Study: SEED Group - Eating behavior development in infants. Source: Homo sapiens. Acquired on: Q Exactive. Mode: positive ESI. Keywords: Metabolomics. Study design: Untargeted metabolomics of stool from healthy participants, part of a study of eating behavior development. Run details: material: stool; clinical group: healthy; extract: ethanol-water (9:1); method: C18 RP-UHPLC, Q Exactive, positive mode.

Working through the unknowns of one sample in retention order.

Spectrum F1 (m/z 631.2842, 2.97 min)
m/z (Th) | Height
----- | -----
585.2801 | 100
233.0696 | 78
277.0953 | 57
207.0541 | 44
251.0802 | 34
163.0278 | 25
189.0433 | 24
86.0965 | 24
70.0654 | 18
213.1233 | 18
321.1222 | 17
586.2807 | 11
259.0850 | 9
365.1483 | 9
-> Precursor loses CH2O2 to 585.2801. Small ions: 86.0965 C5H12N+, 70.0654 C4H8N+. Often a marker: 86.0965 (leucine or isoleucine immonium), 70.0654 (proline immonium); isomers are possible.

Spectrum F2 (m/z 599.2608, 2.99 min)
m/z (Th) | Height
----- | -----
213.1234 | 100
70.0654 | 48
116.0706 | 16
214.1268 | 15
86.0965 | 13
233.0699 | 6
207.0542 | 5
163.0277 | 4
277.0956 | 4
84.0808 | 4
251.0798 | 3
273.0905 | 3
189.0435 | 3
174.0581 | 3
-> Small ions: 116.0706 C5H10NO2+, 86.0965 C5H12N+, 70.0654 C4H8N+. Often a marker: 70.0654 (proline immonium); isomers are possible.

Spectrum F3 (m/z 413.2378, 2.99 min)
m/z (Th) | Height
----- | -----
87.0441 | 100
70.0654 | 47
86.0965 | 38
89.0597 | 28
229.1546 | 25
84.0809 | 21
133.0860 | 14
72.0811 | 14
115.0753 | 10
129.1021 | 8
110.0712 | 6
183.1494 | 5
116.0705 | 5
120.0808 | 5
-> Small ions: 120.0808 C8H10N+, 116.0705 C5H10NO2+, 110.0712 C5H8N3+, 89.0597 C4H9O2+, 87.0441 C4H7O2+, 86.0965 C5H12N+, 84.0809 C5H10N+, 72.0811 C4H10N+, 70.0654 C4H8N+. Often a marker: 89.0597 (polyethylene glycol unit), 86.0965 (leucine or isoleucine immonium), 84.0809 (lysine or pipecolate immonium); isomers are possible.

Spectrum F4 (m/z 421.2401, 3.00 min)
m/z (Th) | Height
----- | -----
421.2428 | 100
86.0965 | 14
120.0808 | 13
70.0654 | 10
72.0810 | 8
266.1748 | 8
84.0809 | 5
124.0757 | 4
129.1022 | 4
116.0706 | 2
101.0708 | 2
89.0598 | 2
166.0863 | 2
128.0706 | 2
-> Small ions: 129.1022 C6H13N2O+, 128.0706 C6H10NO2+, 124.0757 C7H10NO+, 120.0808 C8H10N+, 116.0706 C5H10NO2+, 101.0708 C4H9N2O+, 89.0598 C4H9O2+, 86.0965 C5H12N+, 84.0809 C5H10N+, 72.0810 C4H10N+, 70.0654 C4H8N+. Often a marker: 120.0808 (phenylalanine immonium), 86.0965 (leucine or isoleucine immonium), 84.0809 (lysine or pipecolate immonium); isomers are possible. Candidate ion formulas, none certain: C16H33N6O7+ 0.18.

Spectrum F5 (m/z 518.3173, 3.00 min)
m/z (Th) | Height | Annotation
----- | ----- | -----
87.0441 | 100 | C4H7O2+
131.0703 | 22 | C6H11O3+
89.0597 | 17 | C4H9O2+
86.0965 | 9 | 
133.0860 | 9 | 
175.0965 | 9 | C8H15O4+
70.0654 | 9 | 
113.0597 | 7 | C6H9O2+
219.1229 | 6 | C10H19O5+
72.0811 | 5 | 
84.0809 | 5 | 
59.0496 | 3 | 
73.0287 | 3 | 
177.1120 | 2 | 
-> Best ion formula, uncertain: C22H48NO12+. (p = 0.56).
Chance of each structure for C22H44O12 [M+NH4]+: COC(=O)CCOCCOCCOCCOCCOCCOCCOCCOCCOCCO: 0.21 | other: 0.79

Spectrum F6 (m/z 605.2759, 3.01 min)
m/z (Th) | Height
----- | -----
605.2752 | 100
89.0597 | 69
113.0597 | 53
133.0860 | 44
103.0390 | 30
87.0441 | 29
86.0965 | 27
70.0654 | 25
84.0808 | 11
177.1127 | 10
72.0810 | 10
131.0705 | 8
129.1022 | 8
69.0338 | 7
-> Candidate ion formulas, none certain: C23H45N2O16+ 0.66. If C23H45N2O16+: fragments: 177.1127 C8H17O4+, 131.0705 C6H11O3+, 129.1022 C6H13N2O+, 113.0597 C6H9O2+, 103.0390 C4H7O3+, 89.0597 C4H9O2+, 87.0441 C4H7O2+, 86.0965 C5H12N+, 84.0808 C5H10N+, 72.0810 C4H10N+, 70.0654 C4H8N+, 69.0338 C4H5O+.

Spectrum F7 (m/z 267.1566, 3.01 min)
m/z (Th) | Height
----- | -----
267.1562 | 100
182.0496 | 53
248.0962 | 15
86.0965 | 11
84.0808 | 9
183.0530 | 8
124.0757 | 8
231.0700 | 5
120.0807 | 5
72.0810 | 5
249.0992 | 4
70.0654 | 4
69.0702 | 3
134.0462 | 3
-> Small ions: 120.0807 C8H10N+, 86.0965 C5H12N+, 84.0808 C5H10N+, 72.0810 C4H10N+, 70.0654 C4H8N+, 69.0702 C5H9+. Often a marker: 86.0965 (leucine or isoleucine immonium), 84.0808 (lysine or pipecolate immonium); isomers are possible.

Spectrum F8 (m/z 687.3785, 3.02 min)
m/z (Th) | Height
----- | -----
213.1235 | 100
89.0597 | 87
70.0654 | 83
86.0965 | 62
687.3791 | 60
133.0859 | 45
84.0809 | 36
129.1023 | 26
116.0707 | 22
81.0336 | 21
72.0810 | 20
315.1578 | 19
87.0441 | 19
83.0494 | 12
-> Small ions: 129.1023 C6H13N2O+, 116.0707 C5H10NO2+, 89.0597 C4H9O2+, 87.0441 C4H7O2+, 86.0965 C5H12N+, 84.0809 C5H10N+, 83.0494 C5H7O+, 81.0336 C5H5O+, 72.0810 C4H10N+, 70.0654 C4H8N+. Often a marker: 89.0597 (polyethylene glycol unit), 86.0965 (leucine or isoleucine immonium), 84.0809 (lysine or pipecolate immonium); isomers are possible.
